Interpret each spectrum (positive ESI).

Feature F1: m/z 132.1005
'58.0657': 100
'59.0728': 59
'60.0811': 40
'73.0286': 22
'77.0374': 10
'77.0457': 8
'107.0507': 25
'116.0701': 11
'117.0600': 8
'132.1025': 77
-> Ion C6H14NO2+, likely [M+H]+ of C6H13NO2; structure open. Estimated probability 0.90. RT 0.1 min.
Peak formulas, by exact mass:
58.0657 C3H8N+ loss of C3H6O2
60.0811 C3H10N+ loss of C3H4O2
73.0286 C3H5O2+ loss of C3H9N
116.0701 C5H10NO2+ loss of CH4
132.1025 precursor
Possible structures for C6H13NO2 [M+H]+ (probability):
Beta-alanine betaine, C[N+](C)(C)CCC(=O)[O-] 0.56
none of these 0.44

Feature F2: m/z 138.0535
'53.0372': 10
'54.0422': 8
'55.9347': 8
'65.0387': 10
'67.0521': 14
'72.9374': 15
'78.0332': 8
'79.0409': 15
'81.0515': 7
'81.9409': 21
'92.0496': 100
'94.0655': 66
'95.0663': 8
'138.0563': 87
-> Tentative formulas, best first: C7H8NO2+ (48% of fragment height). If right, neutral C7H7NO2, [M+H]+. Assuming C7H8NO2+: fragments: 94.0655 C6H8N+, 92.0496 C6H6N+, 78.0332 C5H4N+, 65.0387 C5H5+, 53.0372 C4H5+. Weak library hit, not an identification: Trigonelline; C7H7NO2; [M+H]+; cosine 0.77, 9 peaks. RT 0.1 min.

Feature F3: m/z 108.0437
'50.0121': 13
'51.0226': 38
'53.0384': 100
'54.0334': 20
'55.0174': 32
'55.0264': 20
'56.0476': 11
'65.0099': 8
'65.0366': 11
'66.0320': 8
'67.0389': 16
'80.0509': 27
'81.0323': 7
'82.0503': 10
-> Ion C6H6NO+, likely [M+H]+ of C6H5NO; structure open. A better scan would help confirm this. Estimated probability 0.81. RT 0.4 min.
Peak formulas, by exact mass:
51.0226 C4H3+ loss of C2H3NO
53.0384 C4H5+ loss of C2HNO
54.0334 C3H4N+ loss of C3H2O
55.0174 C3H3O+ loss of C3H3N
66.0320 C4H4N+ loss of C2H2O
81.0323 C5H5O+ loss of HCN
Possible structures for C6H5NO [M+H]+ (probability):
C=C1C=CN=CC1=O (in silico) 0.05
5-methylidenepyridin-2-one, C=C1C=CC(=O)N=C1 0.04
3-methylidenepyridin-4-one, C=C1C=NC=CC1=O 0.03
none of these 0.88

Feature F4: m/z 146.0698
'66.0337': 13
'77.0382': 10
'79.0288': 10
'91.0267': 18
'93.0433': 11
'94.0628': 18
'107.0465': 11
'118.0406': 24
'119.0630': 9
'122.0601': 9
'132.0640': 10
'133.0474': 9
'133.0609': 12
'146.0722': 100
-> No confident match or formula. RT 0.4 min.

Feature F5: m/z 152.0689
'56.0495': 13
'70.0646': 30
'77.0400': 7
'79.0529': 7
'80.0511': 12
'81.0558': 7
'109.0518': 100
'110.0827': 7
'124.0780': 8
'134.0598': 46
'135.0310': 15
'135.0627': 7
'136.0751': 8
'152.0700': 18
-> Ion C8H10NO2+, likely [M+H]+ of C8H9NO2; structure open. A better scan would help confirm this. Estimated probability 0.76. RT 0.4 min.
Peak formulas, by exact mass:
56.0495 C3H6N+ loss of C5H4O2
70.0646 C4H8N+ loss of C4H2O2
79.0529 C6H7+ loss of C2H3NO2
134.0598 C8H8NO+ loss of H2O
152.0700 precursor
Possible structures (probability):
Loroquine, O=C1CCn2ccc(CO)c21 as [M+H]+ 0.19
pyridoxine, Cc1ncc(CO)c(CO)c1O as [M+H-H2O]+ 0.03
none of these 0.78

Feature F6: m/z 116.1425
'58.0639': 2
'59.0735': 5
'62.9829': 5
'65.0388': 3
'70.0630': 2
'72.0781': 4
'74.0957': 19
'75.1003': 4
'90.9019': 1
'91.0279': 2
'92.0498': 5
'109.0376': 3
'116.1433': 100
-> Ion formula C7H18N+; adduct and structure open. A better scan would help confirm this. RT 0.5 min.

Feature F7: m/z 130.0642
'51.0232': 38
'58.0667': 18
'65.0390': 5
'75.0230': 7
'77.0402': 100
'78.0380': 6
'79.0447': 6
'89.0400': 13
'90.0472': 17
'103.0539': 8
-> Ion formula C9H8N+; adduct and structure open. May be an in-source fragment. Some main peaks are unassigned, so the spectrum may be mixed. RT 0.5 min.

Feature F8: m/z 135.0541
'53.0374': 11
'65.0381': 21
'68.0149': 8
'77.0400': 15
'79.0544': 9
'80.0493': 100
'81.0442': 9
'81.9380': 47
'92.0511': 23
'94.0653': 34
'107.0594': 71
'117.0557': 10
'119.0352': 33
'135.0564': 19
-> Ion C7H7N2O+, likely [M+H]+ of C7H6N2O; structure open. Estimated probability 0.80. RT 0.6 min.
Peak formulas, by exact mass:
53.0374 C4H5+ loss of C3H2N2O
65.0381 C5H5+ loss of C2H2N2O
79.0544 C6H7+ loss of CN2O
80.0493 C5H6N+ loss of C2HNO
81.0442 C4H5N2+ loss of C3H2O
107.0594 C6H7N2+ loss of CO
135.0564 precursor

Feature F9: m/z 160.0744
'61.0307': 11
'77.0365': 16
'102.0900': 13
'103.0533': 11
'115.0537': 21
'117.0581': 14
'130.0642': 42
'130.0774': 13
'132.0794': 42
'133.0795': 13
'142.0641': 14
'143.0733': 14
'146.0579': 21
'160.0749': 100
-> Best ion formula, uncertain: C10H10NO+. RT 0.6 min.

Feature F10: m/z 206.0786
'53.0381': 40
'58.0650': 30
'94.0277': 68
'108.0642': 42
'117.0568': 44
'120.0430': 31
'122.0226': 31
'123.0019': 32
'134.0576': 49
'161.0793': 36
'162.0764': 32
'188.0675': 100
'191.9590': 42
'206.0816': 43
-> Ion formula C11H12NO3+; adduct and structure open. A better scan would help confirm this. Some main peaks are unassigned, so the spectrum may be mixed. RT 0.7 min.

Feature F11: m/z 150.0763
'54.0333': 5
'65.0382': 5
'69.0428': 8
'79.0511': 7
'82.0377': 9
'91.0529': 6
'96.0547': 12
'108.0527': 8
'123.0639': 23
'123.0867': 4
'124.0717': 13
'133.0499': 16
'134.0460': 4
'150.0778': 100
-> Ion C6H8N5+, likely [M+H]+ of C6H7N5; structure open. RT 0.7 min.

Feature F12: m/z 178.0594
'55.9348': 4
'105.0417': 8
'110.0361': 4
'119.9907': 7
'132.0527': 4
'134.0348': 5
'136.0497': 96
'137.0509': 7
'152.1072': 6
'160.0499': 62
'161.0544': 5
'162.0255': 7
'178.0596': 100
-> Best ion formula, uncertain: C8H8N3O2+. Estimated probability 0.55. RT 0.8 min.
Peak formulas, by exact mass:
134.0348 C6H4N3O+ loss of C2H4O
136.0497 C6H6N3O+ loss of C2H2O
160.0499 C8H6N3O+ loss of H2O
178.0596 precursor

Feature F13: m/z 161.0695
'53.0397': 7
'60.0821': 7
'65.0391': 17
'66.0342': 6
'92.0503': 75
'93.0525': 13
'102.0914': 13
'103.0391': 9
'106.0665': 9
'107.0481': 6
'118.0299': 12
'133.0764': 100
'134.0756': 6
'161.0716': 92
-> Ion C9H9N2O+, likely [M+H]+ of C9H8N2O; structure open. A better scan would help confirm this. Estimated probability 0.88. RT 0.8 min.
Peak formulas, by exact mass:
53.0397 C4H5+
65.0391 C5H5+ loss of C4H4N2O
66.0342 C4H4N+ loss of C5H5NO
92.0503 C6H6N+ loss of C3H3NO
107.0481 C7H7O+ loss of C2H2N2
118.0299 C7H4NO+ loss of C2H5N
133.0764 C8H9N2+ loss of CO
161.0716 precursor
Possible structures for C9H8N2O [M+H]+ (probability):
3-methyl-1H-quinoxalin-2-one, Cc1nc2ccccc2[nH]c1=O 0.33
none of these 0.67

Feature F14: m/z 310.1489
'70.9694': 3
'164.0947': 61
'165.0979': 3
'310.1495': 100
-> Best ion formula, uncertain: C13H20N5O4+. A better scan would help confirm this. Estimated probability 0.79. RT 0.9 min.

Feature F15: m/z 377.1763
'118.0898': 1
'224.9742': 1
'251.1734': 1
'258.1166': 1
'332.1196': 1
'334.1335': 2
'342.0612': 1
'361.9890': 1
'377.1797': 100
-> Best ion formula, uncertain: C22H22FN4O+. Estimated probability 0.62. RT 1.0 min.
Peak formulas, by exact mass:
332.1196 C20H15FN3O+ loss of C2H7N
334.1335 C20H17FN3O+ loss of C2H5N
377.1797 precursor
Possible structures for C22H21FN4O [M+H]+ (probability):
Pruvanserin, N#Cc1c[nH]c2c(C(=O)N3CCN(CCc4ccc(F)cc4)CC3)cccc12 0.15
none of these 0.85

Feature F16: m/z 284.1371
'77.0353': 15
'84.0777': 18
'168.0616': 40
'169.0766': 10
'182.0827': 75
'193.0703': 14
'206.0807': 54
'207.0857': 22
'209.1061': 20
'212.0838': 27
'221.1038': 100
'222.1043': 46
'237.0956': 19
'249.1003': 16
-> Best ion formula, uncertain: C16H18N3O2+. A better scan would help confirm this. Some main peaks are unassigned, so the spectrum may be mixed. RT 1.0 min.

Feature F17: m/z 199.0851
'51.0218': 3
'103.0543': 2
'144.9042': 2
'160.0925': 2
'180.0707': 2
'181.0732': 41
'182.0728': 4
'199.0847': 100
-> Ion formula C12H11N2O+; adduct and structure open. A better scan would help confirm this. RT 1.0 min.

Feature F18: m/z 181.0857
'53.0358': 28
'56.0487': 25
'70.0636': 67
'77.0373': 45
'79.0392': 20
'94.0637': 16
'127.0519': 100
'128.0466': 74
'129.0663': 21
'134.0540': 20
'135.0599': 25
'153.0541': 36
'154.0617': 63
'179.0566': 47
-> Precursor loses C2H4 to 153.0541. Fragments with one fitting formula: 56.0487 C3H6N+. RT 1.1 min.

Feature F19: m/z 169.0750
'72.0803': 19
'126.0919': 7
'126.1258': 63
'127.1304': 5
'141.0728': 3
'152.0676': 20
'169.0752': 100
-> Ion formula C11H9N2+; adduct and structure open. A better scan would help confirm this. RT 1.1 min.

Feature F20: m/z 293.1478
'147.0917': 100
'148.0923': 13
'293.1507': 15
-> Best ion formula, uncertain: C15H21N2O4+. Estimated probability 0.54. RT 1.1 min.
Peak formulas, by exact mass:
147.0917 C9H11N2+
293.1507 precursor

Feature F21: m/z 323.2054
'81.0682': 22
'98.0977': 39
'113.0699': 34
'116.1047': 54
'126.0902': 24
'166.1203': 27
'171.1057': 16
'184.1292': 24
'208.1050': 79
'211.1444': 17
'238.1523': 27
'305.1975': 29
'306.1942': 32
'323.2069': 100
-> Fragments with one fitting formula: 98.0977 C6H12N+. RT 1.1 min.

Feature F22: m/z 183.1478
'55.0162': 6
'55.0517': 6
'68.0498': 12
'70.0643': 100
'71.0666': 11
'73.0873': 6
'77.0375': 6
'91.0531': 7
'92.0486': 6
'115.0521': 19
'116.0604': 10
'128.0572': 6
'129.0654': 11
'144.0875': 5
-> Ion C10H19N2O+, likely [M+H]+ of C10H18N2O; structure open. A better scan would help confirm this. Estimated probability 0.82. RT 1.2 min.
Peak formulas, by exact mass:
55.0162 C3H3O+
68.0498 C4H6N+
70.0643 C4H8N+
77.0375 C6H5+
91.0531 C7H7+ loss of C3H12N2O
92.0486 C6H6N+ loss of C4H13NO

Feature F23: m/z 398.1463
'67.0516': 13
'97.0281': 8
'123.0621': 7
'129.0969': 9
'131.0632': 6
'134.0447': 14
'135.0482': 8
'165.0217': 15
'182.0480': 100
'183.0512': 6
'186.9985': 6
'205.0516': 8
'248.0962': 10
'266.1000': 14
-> Best ion formula, uncertain: C16H24N5O5S+. Estimated probability 0.64. RT 1.2 min.
Peak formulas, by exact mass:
97.0281 C5H5O2+
131.0632 C5H11N2S+
135.0482 C5H11O2S+
Possible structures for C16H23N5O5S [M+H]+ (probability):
2-Methylthioribosyl-trans-zeatin, CSc1nc(NCC=C(C)CO)c2ncn(C3OC(CO)C(O)C3O)c2n1 0.22
CSc1nc(NC(O)C=C(C)C)c2ncn(C3OC(CO)C(O)C3O)c2n1 0.15
CSc1nc(NC=CCCCO)c2ncn(C3OC(CO)C(O)C3O)c2n1 0.05
C=C(C)CC(O)Nc1nc(SC)nc2c1ncn2C1OC(CO)C(O)C1O 0.03
none of these 0.55

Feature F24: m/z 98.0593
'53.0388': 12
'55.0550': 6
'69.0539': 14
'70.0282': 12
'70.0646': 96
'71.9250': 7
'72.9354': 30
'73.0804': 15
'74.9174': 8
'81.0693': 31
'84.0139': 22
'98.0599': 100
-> Ion C5H8NO+, likely [M+H]+ of C5H7NO; structure open. A better scan would help confirm this. Estimated probability 0.82. RT 1.2 min.
Peak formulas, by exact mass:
53.0388 C4H5+ loss of CH3NO
55.0550 C4H7+ loss of HNCO
70.0282 C3H4NO+ loss of C2H4
70.0646 C4H8N+ loss of CO
98.0599 precursor
Possible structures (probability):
3,4-dihydro-2H-pyrrole-5-carbaldehyde, O=CC1=NCCC1 as [M+H]+ 0.11
Proline, O=C(O)C1CCCN1 as [M+H-H2O]+ 0.06
5-methyl-6H-1,3-oxazine, CC1=CN=COC1 as [M+H]+ 0.03
none of these 0.80

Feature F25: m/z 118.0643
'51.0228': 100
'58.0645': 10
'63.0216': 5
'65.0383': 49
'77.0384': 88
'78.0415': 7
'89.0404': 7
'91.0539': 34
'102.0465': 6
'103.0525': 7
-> Best ion formula, uncertain: C8H8N+. A better scan would help confirm this. Estimated probability 0.86. RT 1.3 min.
Peak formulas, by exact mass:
51.0228 C4H3+ loss of C4H5N
63.0216 C5H3+ loss of C3H5N
65.0383 C5H5+ loss of C3H3N
77.0384 C6H5+ loss of C2H3N
91.0539 C7H7+ loss of HCN

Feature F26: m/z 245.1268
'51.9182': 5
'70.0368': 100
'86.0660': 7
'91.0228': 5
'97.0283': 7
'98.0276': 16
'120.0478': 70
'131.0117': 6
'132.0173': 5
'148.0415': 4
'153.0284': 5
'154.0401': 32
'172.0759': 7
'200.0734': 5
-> Best ion formula, uncertain: C14H17N2O2+. A better scan would help confirm this. Some main peaks are unassigned, so the spectrum may be mixed. RT 1.3 min.

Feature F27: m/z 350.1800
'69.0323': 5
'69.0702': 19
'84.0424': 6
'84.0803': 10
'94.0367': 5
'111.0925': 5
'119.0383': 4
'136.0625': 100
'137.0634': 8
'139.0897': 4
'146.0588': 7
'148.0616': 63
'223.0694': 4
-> Ion C16H24N5O4+, likely [M+H]+ of C16H23N5O4; structure open. Estimated probability 0.80. RT 1.3 min.
Peak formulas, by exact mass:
69.0323 C4H5O+
69.0702 C5H9+
84.0803 C5H10N+
111.0925 C6H11N2+
146.0588 C9H8NO+
223.0694 C10H11N2O4+

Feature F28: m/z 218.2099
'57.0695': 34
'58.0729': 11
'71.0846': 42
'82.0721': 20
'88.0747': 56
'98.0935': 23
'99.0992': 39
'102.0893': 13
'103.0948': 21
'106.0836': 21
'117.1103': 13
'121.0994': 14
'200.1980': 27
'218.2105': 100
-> Ion C12H28NO2+, likely [M+H]+ of C12H27NO2; structure open. RT 1.4 min.

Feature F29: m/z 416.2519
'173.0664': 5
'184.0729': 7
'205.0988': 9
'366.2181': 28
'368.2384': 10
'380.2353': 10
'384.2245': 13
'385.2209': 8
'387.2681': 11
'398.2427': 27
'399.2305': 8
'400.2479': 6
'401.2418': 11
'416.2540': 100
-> Precursor loses H2O to 398.2427, CH4O to 384.2245. Tentative formulas, best first: C23H34N3O4+ (70% of fragment height). If right, neutral C23H33N3O4, [M+H]+. Assuming C23H34N3O4+: peaks explained: 399.2305 C23H31N2O4+, 398.2427 C23H32N3O3+, 384.2245 C22H30N3O3+, 380.2353 C23H30N3O2+, 366.2181 C22H28N3O2+, 205.0988 C16H13+. RT 1.5 min.

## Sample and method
Sample origin: Antarctic bacteria
Instrument: Agilent QTOF
Preparation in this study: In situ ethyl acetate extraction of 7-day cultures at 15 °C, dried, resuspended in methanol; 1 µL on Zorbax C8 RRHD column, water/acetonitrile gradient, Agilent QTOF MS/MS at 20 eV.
Medium: R2YE
Treatment: untreated control
Study: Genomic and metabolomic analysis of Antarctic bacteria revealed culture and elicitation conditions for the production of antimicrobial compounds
